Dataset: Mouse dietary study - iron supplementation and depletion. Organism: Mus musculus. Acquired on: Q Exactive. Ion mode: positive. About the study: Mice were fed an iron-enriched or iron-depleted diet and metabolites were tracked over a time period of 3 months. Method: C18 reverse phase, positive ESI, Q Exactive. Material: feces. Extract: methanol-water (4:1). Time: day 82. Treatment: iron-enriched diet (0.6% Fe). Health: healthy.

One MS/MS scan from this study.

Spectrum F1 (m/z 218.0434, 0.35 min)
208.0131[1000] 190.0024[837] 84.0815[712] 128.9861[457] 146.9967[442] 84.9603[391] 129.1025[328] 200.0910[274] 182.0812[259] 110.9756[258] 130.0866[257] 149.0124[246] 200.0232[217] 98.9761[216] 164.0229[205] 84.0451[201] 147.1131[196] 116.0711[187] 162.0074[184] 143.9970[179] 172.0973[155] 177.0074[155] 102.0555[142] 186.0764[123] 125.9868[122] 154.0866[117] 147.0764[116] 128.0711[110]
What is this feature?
Low-mass fragments fit 84.0451 C4H6NO+. Often a marker: 84.0451 (glutamate or glutamine fragment); isomers are possible. Formula: undetermined. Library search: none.
